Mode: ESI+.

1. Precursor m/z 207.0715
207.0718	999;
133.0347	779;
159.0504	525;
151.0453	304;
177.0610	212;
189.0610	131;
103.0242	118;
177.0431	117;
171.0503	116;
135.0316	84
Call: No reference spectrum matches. Formula: undetermined. Losses from the precursor: H2O to 189.0610, CH2O to 177.0610, 2 H2O to 171.0503. tR 0.4 min.

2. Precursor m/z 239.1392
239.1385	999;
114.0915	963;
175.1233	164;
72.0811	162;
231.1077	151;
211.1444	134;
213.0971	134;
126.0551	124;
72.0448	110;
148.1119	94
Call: C12H19N2O3+; most likely C12H18N2O3 as [M+H]+. No structure assigned. Estimated probability 0.76. tR 0.4 min.
Fragment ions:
  72.0448 C3H6NO+
  72.0811 C4H10N+
  114.0915 C6H12NO+
  126.0551 C6H8NO2+
  148.1119 C10H14N+ loss of C2H5NO3
  175.1233 C11H15N2+ loss of CH2O2 + H2O
  211.1444 C11H19N2O2+ loss of CO
  239.1385 precursor

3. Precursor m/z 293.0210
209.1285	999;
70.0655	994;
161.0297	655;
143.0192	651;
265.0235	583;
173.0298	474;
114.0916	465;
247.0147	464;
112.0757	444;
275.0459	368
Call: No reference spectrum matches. Formula: undetermined. Losses from the precursor: CH2O2 to 247.0147. Small ions: 70.0655 C4H8N+. tR 0.3 min.

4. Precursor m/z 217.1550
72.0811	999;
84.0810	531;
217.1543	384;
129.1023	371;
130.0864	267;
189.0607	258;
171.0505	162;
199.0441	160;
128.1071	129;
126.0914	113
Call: Ion formula probably C10H21N2O3+. Likely class: Carboxylic acids and derivatives. Estimated probability 0.89. tR 0.4 min.
Fragment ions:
  72.0811 C4H10N+
  84.0810 C5H10N+
  126.0914 C7H12NO+ loss of C3H9NO2
  128.1071 C7H14NO+ loss of C3H7NO2
  129.1023 C6H13N2O+ loss of C4H8O2
  130.0864 C6H12NO2+ loss of C4H9NO
  217.1543 precursor

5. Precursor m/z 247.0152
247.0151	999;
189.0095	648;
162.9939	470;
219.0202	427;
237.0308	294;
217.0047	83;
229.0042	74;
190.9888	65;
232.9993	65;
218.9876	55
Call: Probably not a sample metabolite as such: calcium adduct ion, CaC10H9NO4+. Estimated probability 0.78. tR 0.3 min.

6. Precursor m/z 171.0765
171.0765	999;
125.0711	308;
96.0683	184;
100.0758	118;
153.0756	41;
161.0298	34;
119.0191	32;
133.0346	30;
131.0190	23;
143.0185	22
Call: Ion formula probably C7H11N2O3+. Another ion of the same compound would help confirm this. Estimated probability 0.83. tR 0.3 min.
Fragment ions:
  100.0758 C5H10NO+ loss of C2HNO2
  125.0711 C6H9N2O+ loss of CH2O2
  171.0765 precursor

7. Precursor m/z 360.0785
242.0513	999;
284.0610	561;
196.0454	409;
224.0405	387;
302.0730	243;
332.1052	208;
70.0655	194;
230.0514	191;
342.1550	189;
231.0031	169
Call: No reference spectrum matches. Formula: undetermined. Small ions: 70.0655 C4H8N+. tR 0.4 min.

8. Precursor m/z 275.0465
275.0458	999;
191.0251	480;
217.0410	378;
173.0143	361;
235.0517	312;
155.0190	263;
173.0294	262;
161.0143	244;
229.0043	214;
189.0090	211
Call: Probably not a sample metabolite as such: calcium adduct ion, CaC12H13NO4+. Estimated probability 0.85. tR 0.3 min.

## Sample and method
Species: Homo sapiens
MS platform: Q Exactive
Run details: time: day 3; extract: ethanol-water (9:1); material: feces swab; clinical group: Staphylococcus aureus device infection; treatment: bacteriophage therapy with antibiotics; method: C18 reverse phase, positive ESI, Q Exactive
Study: Bacteriophage
